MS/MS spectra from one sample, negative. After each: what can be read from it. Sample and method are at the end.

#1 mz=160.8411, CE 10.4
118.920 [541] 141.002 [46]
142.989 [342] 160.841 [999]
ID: Likely inorganic or metal-containing ion. This scan alone may not settle the call. (p = 0.72). Retention 1069 s.

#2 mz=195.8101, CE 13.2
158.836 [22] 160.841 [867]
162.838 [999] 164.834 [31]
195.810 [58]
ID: Likely inorganic or metal-containing ion. (p = 0.80). Retention 1332 s.

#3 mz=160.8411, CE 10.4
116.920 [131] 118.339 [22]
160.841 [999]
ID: Likely inorganic or metal-containing ion. This scan alone may not settle the call. (p = 0.75). Retention 1231 s.

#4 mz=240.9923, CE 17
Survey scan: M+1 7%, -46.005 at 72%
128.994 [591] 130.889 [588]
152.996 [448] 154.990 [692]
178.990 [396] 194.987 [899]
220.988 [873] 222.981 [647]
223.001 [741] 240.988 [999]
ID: Precursor loses H2O to 222.981, CH2O2 to 194.987. Retention 865 s.

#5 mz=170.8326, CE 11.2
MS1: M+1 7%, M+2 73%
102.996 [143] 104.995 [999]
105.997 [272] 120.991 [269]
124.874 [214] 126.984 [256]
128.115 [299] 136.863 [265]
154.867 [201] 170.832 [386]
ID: Likely inorganic or metal-containing ion. This scan alone may not settle the call. (p = 0.78). Retention 926 s.

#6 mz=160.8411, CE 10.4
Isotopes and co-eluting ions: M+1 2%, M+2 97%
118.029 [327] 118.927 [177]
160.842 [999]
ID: Likely inorganic or metal-containing ion. This scan alone may not settle the call. (p = 0.77). Retention 1033 s.

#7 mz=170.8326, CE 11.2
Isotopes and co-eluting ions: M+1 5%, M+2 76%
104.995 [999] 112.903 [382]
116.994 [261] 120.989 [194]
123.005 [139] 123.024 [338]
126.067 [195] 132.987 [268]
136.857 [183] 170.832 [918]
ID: Likely inorganic or metal-containing ion. This scan alone may not settle the call. (p = 0.78). Retention 897 s.

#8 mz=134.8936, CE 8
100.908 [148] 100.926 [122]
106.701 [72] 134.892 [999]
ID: Likely inorganic or metal-containing ion. This scan alone may not settle the call. (p = 0.77). Retention 967 s.

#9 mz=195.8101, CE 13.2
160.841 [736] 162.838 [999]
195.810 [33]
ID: Likely inorganic or metal-containing ion. (p = 0.80). Retention 1057 s.

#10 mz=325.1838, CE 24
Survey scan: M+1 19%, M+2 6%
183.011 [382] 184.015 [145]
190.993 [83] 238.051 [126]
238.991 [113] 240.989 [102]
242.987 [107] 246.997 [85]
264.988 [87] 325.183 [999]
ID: Ion formula C18H29O3S-; adduct and structure open. This scan alone may not settle the call. Retention 878 s.

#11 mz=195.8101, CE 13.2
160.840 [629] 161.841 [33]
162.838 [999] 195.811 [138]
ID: Likely inorganic or metal-containing ion. (p = 0.80). Retention 1151 s.

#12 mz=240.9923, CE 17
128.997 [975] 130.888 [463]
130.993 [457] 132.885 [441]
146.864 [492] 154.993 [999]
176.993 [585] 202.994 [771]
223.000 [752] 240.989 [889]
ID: Precursor loses C3H2O3 to 154.993. Retention 952 s.

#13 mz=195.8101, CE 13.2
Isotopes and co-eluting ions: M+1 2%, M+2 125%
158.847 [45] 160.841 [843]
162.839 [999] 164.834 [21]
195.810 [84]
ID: Likely inorganic or metal-containing ion. (p = 0.80). Retention 835 s.

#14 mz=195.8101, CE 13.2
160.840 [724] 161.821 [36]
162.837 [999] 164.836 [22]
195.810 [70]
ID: Likely inorganic or metal-containing ion. (p = 0.80). Retention 1354 s.

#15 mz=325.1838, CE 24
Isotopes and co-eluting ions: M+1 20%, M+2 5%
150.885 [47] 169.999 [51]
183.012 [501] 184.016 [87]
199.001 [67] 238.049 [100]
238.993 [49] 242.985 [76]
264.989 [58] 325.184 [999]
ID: Tentative composition C18H29O3S-. This scan alone may not settle the call. Retention 825 s.

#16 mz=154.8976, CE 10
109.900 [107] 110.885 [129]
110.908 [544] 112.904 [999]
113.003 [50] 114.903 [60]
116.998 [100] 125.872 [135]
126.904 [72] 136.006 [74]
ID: Likely inorganic or metal-containing ion. (p = 0.80). Retention 1013 s.

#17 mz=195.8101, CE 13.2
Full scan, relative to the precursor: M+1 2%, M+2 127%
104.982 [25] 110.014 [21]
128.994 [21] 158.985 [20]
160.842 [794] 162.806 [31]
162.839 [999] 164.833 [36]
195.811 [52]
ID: Likely inorganic or metal-containing ion. (p = 0.80). Retention 867 s.

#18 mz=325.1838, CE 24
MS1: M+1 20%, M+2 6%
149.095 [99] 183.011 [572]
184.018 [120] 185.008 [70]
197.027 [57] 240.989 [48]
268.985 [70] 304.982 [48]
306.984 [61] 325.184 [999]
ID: C18H29O3S-; most likely C18H30O3S as [M-H]-. No structure assigned. Likely class: Benzene and substituted derivatives. (p = 0.74). Retention 989 s.
Peaks:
  325.184 precursor
  197.027 C9H9O3S-
  184.018 C8H8O3S-•
  183.011 C8H7O3S-
Possible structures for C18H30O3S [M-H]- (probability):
  Dodecylbenzenesulfonic acid, CCCCCCCCCCCCc1ccc(S(=O)(=O)O)cc1, p=0.15
  4-dodecan-3-ylbenzenesulfonic acid, CCCCCCCCCC(CC)c1ccc(S(=O)(=O)O)cc1, p=0.04
  other, p=0.81

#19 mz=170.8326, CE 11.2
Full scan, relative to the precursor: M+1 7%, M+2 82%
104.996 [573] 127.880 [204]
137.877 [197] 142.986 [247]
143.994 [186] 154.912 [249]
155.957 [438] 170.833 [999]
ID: Likely inorganic or metal-containing ion. This scan alone may not settle the call. (p = 0.78). Retention 1029 s.

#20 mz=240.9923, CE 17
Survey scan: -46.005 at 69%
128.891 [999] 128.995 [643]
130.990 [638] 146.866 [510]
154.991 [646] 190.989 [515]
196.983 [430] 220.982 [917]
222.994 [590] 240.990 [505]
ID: Precursor loses C3H2O3 to 154.991. Retention 992 s.

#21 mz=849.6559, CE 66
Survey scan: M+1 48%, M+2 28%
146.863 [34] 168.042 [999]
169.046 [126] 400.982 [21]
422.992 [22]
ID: A weak lead: SM 42:1;O2, C47H95N2O6P, [M+Cl]-. (p = 0.52). Retention 809 s.

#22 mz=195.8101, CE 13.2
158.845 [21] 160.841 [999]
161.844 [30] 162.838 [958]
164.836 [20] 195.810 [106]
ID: Likely inorganic or metal-containing ion. (p = 0.80). Retention 1275 s.

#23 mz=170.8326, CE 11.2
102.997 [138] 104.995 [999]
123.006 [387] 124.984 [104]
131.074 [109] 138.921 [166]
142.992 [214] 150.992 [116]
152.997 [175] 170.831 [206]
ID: Likely inorganic or metal-containing ion. This scan alone may not settle the call. (p = 0.77). Retention 982 s.

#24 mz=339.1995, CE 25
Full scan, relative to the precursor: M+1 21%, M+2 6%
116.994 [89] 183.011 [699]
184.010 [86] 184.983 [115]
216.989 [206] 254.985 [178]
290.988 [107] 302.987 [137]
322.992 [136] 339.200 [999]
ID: Ranked ion formulas (unconfirmed): C19H31O3S- 0.10. Retention 919 s.

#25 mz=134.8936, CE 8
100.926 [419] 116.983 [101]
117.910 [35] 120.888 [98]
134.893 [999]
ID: Likely inorganic or metal-containing ion. This scan alone may not settle the call. (p = 0.78). Retention 944 s.

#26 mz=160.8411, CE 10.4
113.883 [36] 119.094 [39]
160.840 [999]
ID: Likely inorganic or metal-containing ion. This scan alone may not settle the call. (p = 0.74). Retention 1275 s.

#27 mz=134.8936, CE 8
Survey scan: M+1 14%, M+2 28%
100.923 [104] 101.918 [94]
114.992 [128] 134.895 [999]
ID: Likely inorganic or metal-containing ion. This scan alone may not settle the call. (p = 0.78). Retention 884 s.

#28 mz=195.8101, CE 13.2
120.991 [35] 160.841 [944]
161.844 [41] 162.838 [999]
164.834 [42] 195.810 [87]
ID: Likely inorganic or metal-containing ion. (p = 0.80). Retention 954 s.

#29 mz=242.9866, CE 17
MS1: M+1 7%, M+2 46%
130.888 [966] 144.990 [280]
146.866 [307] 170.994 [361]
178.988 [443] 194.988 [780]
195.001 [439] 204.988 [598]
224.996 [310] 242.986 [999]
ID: Tentative composition C8HF6O2-. Some main peaks are unassigned, so the spectrum may be mixed. Retention 997 s.

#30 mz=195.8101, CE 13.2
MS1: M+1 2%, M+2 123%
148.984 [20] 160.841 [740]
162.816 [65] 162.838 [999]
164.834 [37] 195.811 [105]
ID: Likely inorganic or metal-containing ion. (p = 0.80). Retention 911 s.

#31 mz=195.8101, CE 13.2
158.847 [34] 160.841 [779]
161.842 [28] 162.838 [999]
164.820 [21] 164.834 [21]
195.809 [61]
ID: Likely inorganic or metal-containing ion. (p = 0.80). Retention 1093 s.

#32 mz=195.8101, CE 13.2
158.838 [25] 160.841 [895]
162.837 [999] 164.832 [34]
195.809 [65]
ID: Likely inorganic or metal-containing ion. (p = 0.80). Retention 1208 s.

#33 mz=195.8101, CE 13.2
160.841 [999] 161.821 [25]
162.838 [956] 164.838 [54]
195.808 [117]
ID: Likely inorganic or metal-containing ion. (p = 0.80). Retention 1231 s.

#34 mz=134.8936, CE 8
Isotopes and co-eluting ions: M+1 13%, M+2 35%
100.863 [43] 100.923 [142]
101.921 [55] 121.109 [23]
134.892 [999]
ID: Likely inorganic or metal-containing ion. This scan alone may not settle the call. (p = 0.78). Retention 996 s.

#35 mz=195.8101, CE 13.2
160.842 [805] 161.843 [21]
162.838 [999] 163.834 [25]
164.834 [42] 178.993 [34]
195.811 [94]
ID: Likely inorganic or metal-containing ion. (p = 0.80). Retention 1002 s.

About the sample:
Organism or sample type: Homo sapiens
Acquired on: Agilent 6550 QTOF
Material: follicular fluid
Method: RPLC negative mode
Clinical group: unexplained infertility
Sample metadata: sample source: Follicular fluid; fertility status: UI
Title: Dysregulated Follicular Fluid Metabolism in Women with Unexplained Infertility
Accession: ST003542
